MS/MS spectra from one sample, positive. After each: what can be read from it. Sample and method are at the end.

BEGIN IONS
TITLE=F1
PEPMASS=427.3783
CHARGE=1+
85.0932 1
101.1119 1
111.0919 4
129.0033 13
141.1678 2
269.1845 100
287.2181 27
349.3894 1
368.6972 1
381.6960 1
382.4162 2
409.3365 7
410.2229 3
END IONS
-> The ion is C26H51O4+. This scan alone may not settle the call. Some main peaks are unassigned, so the spectrum may be mixed. RT = 500 s

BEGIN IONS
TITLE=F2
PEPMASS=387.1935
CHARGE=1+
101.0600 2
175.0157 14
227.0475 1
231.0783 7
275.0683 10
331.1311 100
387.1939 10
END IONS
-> Formula candidates: C19H32O6P+ 0.49. Losses from the precursor: C4H8 to 331.1311. RT = 501 s

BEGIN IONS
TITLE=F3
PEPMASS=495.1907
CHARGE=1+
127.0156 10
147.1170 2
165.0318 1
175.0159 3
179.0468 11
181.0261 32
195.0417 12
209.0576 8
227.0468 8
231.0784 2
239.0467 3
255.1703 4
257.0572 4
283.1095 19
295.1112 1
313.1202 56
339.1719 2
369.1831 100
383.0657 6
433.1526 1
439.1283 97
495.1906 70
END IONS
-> Formula candidates: C21H37O9P2+ 0.58. Top candidate: [M+H]+ of C21H36O9P2. If C21H37O9P2+: fragments: 439.1283 C17H29O9P2+, 383.0657 C13H21O9P2+, 369.1831 C19H30O5P+, 313.1202 C15H22O5P+, 283.1095 C14H20O4P+, 257.0572 C11H14O5P+, 227.0468 C10H12O4P+, 209.0576 C7H14O5P+, 195.0417 C6H12O5P+, 181.0261 C5H10O5P+, 179.0468 C6H12O4P+, 127.0156 C2H8O4P+. Losses from the precursor: C4H8 to 439.1283. RT = 502 s

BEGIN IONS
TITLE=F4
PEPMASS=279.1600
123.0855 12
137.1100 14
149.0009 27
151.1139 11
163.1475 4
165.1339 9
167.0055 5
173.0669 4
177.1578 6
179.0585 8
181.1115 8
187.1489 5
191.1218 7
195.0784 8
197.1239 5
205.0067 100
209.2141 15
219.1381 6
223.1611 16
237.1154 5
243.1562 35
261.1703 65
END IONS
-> The ion is C16H23O4+. This scan alone may not settle the call. Some main peaks are unassigned, so the spectrum may be mixed. RT = 504 s

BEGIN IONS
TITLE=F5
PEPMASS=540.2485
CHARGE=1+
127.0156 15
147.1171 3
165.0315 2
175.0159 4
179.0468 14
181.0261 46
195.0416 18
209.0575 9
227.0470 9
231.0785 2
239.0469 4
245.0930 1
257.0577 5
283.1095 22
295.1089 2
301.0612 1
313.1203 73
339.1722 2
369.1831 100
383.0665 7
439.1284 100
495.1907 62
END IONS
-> Formula candidates: C23H44NO9P2+ 0.23. Losses from the precursor: C2H7N to 495.1907. RT = 506 s

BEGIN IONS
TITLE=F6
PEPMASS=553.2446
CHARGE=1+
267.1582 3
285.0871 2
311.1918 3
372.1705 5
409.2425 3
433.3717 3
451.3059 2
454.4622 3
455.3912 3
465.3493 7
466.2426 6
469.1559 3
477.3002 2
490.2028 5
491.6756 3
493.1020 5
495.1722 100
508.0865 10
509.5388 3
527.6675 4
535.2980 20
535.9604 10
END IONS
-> Tentative composition C32H33N4O5+. Some main peaks are unassigned, so the spectrum may be mixed. RT = 513 s

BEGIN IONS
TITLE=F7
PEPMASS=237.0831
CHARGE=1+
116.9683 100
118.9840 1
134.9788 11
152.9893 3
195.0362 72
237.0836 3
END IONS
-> Likely calcium adduct ion: CaC8H21O3S+. Estimated probability 0.93. RT = 521 s

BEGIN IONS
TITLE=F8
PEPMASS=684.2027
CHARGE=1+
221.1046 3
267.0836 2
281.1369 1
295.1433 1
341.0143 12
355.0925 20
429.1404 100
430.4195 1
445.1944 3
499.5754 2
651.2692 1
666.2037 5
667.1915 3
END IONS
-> Reads as siloxane background ion. This scan alone may not settle the call. Estimated probability 0.93. RT = 531 s

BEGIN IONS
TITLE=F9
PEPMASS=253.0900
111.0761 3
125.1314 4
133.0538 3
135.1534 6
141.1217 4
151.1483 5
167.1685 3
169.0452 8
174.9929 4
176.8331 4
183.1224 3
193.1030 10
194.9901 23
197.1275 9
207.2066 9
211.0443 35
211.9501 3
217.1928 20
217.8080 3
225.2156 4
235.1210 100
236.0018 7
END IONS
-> Losses from the precursor: C3H6 to 211.0443. RT = 532 s

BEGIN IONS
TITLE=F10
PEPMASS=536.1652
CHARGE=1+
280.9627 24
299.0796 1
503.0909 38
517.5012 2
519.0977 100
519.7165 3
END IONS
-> Reads as siloxane background ion. This scan alone may not settle the call. Estimated probability 0.93. RT = 538 s

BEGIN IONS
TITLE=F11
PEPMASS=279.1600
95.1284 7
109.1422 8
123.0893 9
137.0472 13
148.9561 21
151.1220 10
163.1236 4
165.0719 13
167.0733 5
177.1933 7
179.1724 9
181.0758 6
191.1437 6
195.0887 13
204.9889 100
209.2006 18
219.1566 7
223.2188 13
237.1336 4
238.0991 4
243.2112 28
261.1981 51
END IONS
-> The ion is C16H23O4+. This scan alone may not settle the call. Some main peaks are unassigned, so the spectrum may be mixed. RT = 564 s

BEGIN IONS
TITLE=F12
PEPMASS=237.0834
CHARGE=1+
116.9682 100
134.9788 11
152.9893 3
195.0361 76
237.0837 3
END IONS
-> Likely calcium adduct ion: CaC8H21O3S+. Estimated probability 0.93. RT = 583 s

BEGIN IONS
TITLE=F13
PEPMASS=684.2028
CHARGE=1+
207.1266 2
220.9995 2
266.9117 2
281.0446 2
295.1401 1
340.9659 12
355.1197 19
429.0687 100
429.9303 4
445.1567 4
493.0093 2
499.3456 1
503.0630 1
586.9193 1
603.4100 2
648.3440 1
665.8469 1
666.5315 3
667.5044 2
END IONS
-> Reads as siloxane background ion. This scan alone may not settle the call. Estimated probability 0.93. RT = 595 s

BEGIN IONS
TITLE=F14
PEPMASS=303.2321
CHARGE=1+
149.0907 2
161.1388 2
167.0378 3
175.1812 4
183.0993 4
187.1350 4
189.1585 3
197.0569 3
201.1081 13
205.1692 2
215.1224 3
219.1344 5
221.1422 3
233.1797 5
241.2339 2
243.1856 5
247.1479 4
257.2124 11
267.2024 30
267.9455 2
285.2231 100 C20H29O+ (loss of H2O)
286.1719 4
END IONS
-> Tentative composition C20H31O2+. Estimated probability 0.84. RT = 600 s.
Chance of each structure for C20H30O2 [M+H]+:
Mibolerone, CC1CC2=CC(=O)CCC2C2CCC3(C)C(CCC3(C)O)C12, p=0.12
Norethandrolone, CCC1(O)CCC2C3CCC4=CC(=O)CCC4C3CCC21C, p=0.06
Oxendolone, CCC1CC2C3CCC4=CC(=O)CCC4C3CCC2(C)C1O, p=0.04
something else, p=0.78

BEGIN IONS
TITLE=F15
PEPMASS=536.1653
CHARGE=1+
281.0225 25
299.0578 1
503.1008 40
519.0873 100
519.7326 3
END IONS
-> Reads as siloxane background ion. This scan alone may not settle the call. Estimated probability 0.93. RT = 602 s

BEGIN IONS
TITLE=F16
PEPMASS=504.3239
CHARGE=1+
92.8897 2
98.0954 2
99.9702 2
100.1121 5
106.8446 1
123.0799 2
149.0448 3
228.1946 2
231.7835 2
246.7485 2
299.7902 1
318.2930 1
319.1107 5 C17H20O4P+ (loss of C12H27N)
329.7890 2
375.1728 100 C21H28O4P+ (loss of C8H19N)
398.7841 2
418.0680 2
421.0522 2
431.2354 58 C25H36O4P+ (loss of C4H11N)
459.2047 5
473.4626 2
487.2983 17 C29H44O4P+ (loss of NH3)
END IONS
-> Tentative composition C29H47NO4P+. Estimated probability 0.59. RT = 605 s.
Chance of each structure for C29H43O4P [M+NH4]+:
CC(C)(C)c1cc2c(c(C(C)(C)C)c1)OP(=O)(O)Oc1c(cc(C(C)(C)C)cc1C(C)(C)C)C2, p=0.38
something else, p=0.62

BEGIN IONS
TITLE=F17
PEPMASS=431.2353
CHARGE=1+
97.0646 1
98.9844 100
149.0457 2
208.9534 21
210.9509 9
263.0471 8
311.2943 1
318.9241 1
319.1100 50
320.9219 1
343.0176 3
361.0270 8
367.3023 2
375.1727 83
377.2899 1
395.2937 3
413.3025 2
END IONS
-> Formula candidates: C25H36O4P+ 0.11. Losses from the precursor: C4H8 to 375.1727. RT = 619 s

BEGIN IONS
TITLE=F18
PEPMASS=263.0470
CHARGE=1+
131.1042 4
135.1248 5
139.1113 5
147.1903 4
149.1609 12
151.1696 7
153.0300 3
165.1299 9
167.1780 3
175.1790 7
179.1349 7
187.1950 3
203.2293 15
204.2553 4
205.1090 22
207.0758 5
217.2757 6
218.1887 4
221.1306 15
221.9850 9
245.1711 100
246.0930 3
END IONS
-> Tentative composition C13H12O4P+. This scan alone may not settle the call. Some main peaks are unassigned, so the spectrum may be mixed. RT = 626 s

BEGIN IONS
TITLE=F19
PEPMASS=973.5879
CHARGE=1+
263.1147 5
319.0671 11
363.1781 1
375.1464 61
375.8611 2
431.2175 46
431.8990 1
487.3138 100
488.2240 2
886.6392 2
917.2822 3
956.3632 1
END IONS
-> Likely formula C29H43O4P ([2M+H]+, ion C58H87O8P2+). Another ion of the same compound would help confirm this. Estimated probability 0.74. RT = 641 s

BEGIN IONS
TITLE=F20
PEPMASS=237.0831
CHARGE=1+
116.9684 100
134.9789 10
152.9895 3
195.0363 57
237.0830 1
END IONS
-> Likely calcium adduct ion: CaC8H21O3S+. Estimated probability 0.93. RT = 647 s

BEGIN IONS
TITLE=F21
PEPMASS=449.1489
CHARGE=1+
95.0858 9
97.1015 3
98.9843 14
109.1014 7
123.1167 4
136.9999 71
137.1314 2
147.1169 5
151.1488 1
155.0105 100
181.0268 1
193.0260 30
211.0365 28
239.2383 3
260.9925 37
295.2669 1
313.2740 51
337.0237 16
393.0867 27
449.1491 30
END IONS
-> Losses from the precursor: C4H8 to 393.0867. By mass alone: 109.1014 C8H13+, 95.0858 C7H11+. RT = 660 s

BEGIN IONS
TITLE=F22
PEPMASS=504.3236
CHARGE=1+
319.1102 7 C17H20O4P+ (loss of C12H27N)
375.1727 100 C21H28O4P+ (loss of C8H19N)
431.2354 62 C25H36O4P+ (loss of C4H11N)
487.2981 14 C29H44O4P+ (loss of NH3)
END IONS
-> Tentative composition C29H47NO4P+. Estimated probability 0.59. RT = 667 s.
Chance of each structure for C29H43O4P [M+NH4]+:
CC(C)(C)c1cc2c(c(C(C)(C)C)c1)OP(=O)(O)Oc1c(cc(C(C)(C)C)cc1C(C)(C)C)C2, p=0.39
something else, p=0.61

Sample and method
Species: Mus musculus
Mass spectrometer: LTQ Orbitrap Velos
Preparation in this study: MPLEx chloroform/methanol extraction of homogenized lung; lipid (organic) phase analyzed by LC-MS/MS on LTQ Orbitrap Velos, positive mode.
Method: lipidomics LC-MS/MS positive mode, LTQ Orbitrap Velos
Time: 4 days
Material: lung
Data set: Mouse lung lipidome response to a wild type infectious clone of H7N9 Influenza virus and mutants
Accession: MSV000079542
